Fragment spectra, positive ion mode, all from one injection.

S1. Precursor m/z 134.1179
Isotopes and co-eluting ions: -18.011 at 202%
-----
[51.6778,10]
[51.8532,10]
[56.1309,8]
[70.6396,9]
[72.0809,100] C4H10N+ (loss of C2H6O2)
[72.8488,9]
[74.5891,8]
[92.9006,12]
[128.5859,9]
-----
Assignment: C6H16NO2+; most likely C6H15NO2 as [M+H]+. No structure assigned. (p = 0.97). RT = 748 s Collision energy 30.
Ranked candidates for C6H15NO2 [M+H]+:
2-[2-(ethylamino)ethoxy]ethanol, CCNCCOCCO 8%
2-(2-(Dimethylamino)ethoxy)ethanol, CN(C)CCOCCO 4%
something else 88%

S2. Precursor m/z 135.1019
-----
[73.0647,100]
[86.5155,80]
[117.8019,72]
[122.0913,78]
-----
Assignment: Ion formula C6H15O3+; adduct and structure open. A better scan would help confirm this. Much of the strong signal is not assigned to this ion. RT = 749 s Collision energy 30.

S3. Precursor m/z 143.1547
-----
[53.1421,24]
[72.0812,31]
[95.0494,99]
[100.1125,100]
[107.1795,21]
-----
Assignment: Ion formula C8H19N2+; adduct and structure open. Much of the strong signal is not assigned to this ion. RT = 749 s Collision energy 30.

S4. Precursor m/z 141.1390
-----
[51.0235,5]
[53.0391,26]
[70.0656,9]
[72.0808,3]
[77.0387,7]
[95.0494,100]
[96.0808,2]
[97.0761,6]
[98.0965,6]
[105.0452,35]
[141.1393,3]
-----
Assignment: C8H17N2+; most likely C8H16N2 as [M+H]+. No structure assigned. Much of the strong signal is not assigned to this ion. The spectrum may be mixed. RT = 750 s Collision energy 30.

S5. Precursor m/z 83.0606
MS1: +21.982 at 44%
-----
[56.0499,3] C3H6N+ (loss of HCN)
[77.0992,1]
[83.0606,100] C4H7N2+ precursor
-----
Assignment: C4H7N2+; most likely C4H6N2 as [M+H]+. No structure assigned. A better scan would help confirm this. (p = 0.82). RT = 750 s Collision energy 30.
Ranked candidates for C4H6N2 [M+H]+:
Fomepizole, Cc1cn[nH]c1 30%
something else 70%

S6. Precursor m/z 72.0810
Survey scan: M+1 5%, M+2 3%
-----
[55.0546,2] C4H7+ (loss of NH3)
[57.0577,1]
[72.0809,100] C4H10N+ precursor
-----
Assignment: C4H10N+; most likely C4H9N as [M+H]+. No structure assigned. (p = 0.92). RT = 751 s Collision energy 30.
Ranked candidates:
Pyrrolidine, C1CCNC1 as [M+H]+ 25%
1-amino-2-methylpropan-2-ol, CC(C)(O)CN as [M+H-H2O]+ 5%
something else 70%

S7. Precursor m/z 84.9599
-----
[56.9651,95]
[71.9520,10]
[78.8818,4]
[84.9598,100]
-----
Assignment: Reads as inorganic or metal-containing ion. A better scan would help confirm this. (p = 0.78). RT = 751 s Collision energy 30.

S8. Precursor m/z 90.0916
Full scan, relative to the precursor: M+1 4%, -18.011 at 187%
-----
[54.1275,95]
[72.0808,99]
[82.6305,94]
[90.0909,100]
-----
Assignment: Ion formula C4H12NO+; adduct and structure open. A better scan would help confirm this. RT = 752 s Collision energy 30.

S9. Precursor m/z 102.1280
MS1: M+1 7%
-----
[58.0655,7] C3H8N+ (loss of C3H8)
[60.0811,6] C3H10N+ (loss of C3H6)
[72.0810,3] C4H10N+ (loss of C2H6)
[74.0966,17] C4H12N+ (loss of C2H4)
[102.1280,100] C6H16N+ precursor
-----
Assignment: [M+H]+ of C6H15N; best candidate, uncertain: Triethylamine, CCN(CC)CC. Class: Organonitrogen compounds. (p = 0.59). RT = 752 s Collision energy 30.
Ranked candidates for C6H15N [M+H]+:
Triethylamine, CCN(CC)CC 59%
something else 41%

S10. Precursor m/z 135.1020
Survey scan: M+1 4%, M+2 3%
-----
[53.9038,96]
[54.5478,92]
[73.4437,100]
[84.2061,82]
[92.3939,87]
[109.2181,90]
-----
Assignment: Ion formula C6H15O3+; adduct and structure open. A better scan would help confirm this. Much of the strong signal is not assigned to this ion. RT = 752 s Collision energy 30.

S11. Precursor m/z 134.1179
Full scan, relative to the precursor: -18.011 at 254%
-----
[61.5360,9]
[72.0809,100] C4H10N+ (loss of C2H6O2)
[87.6136,7]
[88.1657,9]
[92.9002,10]
[113.7746,8]
[116.1081,10] C6H14NO+ (loss of H2O)
-----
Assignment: C6H16NO2+; most likely C6H15NO2 as [M+H]+. No structure assigned. (p = 0.89). RT = 752 s Collision energy 30.
Ranked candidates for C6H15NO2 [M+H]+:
Ethyl diethanolamine, CCN(CCO)CCO 13%
2-(2-(Dimethylamino)ethoxy)ethanol, CN(C)CCOCCO 5%
2-(3-amino-2-methylpropoxy)ethanol, CC(CN)COCCO 5%
something else 77%

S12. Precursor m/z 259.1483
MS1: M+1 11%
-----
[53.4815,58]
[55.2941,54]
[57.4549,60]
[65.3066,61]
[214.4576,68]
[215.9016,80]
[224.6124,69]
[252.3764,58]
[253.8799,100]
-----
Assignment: Reads as inorganic or metal-containing ion. A better scan would help confirm this. (p = 0.78). RT = 752 s Collision energy 30.

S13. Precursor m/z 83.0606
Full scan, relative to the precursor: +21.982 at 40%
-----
[55.0544,1]
[56.0499,1] C3H6N+ (loss of HCN)
[83.0606,100] C4H7N2+ precursor
-----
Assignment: C4H7N2+; most likely C4H6N2 as [M+H]+. No structure assigned. (p = 0.93). RT = 753 s Collision energy 30.
Ranked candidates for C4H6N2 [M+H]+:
Fomepizole, Cc1cn[nH]c1 35%
4-methylimidazole, Cc1cnc[nH]1 5%
N-methylpyrazole, Cn1cccn1 4%
5-methyl-1H-pyrazole, Cc1ccn[nH]1 3%
1-Methylimidazole, Cn1ccnc1 3%
something else 50%

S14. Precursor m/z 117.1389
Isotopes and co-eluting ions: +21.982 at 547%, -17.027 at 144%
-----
[51.8365,21]
[53.6830,17]
[58.0655,76] C3H8N+ (loss of C3H9N)
[72.0811,35] C4H10N+ (loss of C2H7N)
[96.4174,17]
[100.1125,100] C6H14N+ (loss of NH3)
-----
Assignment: C6H17N2+; most likely C6H16N2 as [M+H]+. No structure assigned. Class: Organonitrogen compounds. (p = 0.98). RT = 753 s Collision energy 30.

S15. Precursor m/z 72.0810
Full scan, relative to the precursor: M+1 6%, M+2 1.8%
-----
[55.0547,3] C4H7+ (loss of NH3)
[57.0577,1]
[72.0810,100] C4H10N+ precursor
-----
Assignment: Ion formula C4H10N+; adduct and structure open. (p = 1.00). RT = 754 s Collision energy 30.

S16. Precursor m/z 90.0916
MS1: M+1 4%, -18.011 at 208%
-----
[72.0811,100] C4H10N+ (loss of H2O)
[76.0191,69]
-----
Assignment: C4H12NO+; most likely C4H11NO as [M+H]+. No structure assigned. (p = 0.97). RT = 755 s Collision energy 30.
Ranked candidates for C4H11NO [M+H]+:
Dimethylethanolamine, CN(C)CCO 11%
2-(ethylamino)ethanol, CCNCCO 4%
something else 85%

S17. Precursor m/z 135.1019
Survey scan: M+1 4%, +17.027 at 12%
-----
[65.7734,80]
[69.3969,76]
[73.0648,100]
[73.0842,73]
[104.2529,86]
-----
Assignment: Ion formula C6H15O3+; adduct and structure open. A better scan would help confirm this. Much of the strong signal is not assigned to this ion. RT = 755 s Collision energy 30.

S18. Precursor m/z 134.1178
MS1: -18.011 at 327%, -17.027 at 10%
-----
[72.0810,100] C4H10N+ (loss of C2H6O2)
[89.4065,8]
[92.9004,13]
-----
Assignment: C6H16NO2+; most likely C6H15NO2 as [M+H]+. No structure assigned. (p = 0.97). RT = 756 s Collision energy 30.
Ranked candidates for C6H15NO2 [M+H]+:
2-[2-(ethylamino)ethoxy]ethanol, CCNCCOCCO 8%
2-(2-(Dimethylamino)ethoxy)ethanol, CN(C)CCOCCO 4%
something else 88%

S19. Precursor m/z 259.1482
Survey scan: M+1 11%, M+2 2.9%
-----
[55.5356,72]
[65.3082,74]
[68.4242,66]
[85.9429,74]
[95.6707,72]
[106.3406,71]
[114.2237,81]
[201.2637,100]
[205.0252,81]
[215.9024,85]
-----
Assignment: Reads as inorganic or metal-containing ion. A better scan would help confirm this. (p = 0.78). RT = 756 s Collision energy 30.

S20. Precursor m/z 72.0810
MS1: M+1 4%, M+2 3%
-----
[55.0546,2] C4H7+ (loss of NH3)
[57.0577,1]
[72.0810,100] C4H10N+ precursor
-----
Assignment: C4H10N+; most likely C4H9N as [M+H]+. No structure assigned. (p = 0.92). RT = 757 s Collision energy 30.
Ranked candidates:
Pyrrolidine, C1CCNC1 as [M+H]+ 25%
1-amino-2-methylpropan-2-ol, CC(C)(O)CN as [M+H-H2O]+ 5%
something else 70%

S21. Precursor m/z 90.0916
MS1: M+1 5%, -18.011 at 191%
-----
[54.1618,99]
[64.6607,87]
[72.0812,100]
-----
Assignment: Ion formula C4H12NO+; adduct and structure open. A better scan would help confirm this. Much of the strong signal is not assigned to this ion. RT = 758 s Collision energy 30.

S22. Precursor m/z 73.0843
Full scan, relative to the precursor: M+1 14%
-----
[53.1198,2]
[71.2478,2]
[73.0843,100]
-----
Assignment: Ion formula C4H10N+; adduct and structure open. The selected precursor is its M+1 isotope peak. RT = 759 s Collision energy 30.

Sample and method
Instrument: Thermo Q Exactive Plus Orbitrap
Run type: pooled QC
Method: HILIC, positive mode
Sample metadata: material: Jejunum
Data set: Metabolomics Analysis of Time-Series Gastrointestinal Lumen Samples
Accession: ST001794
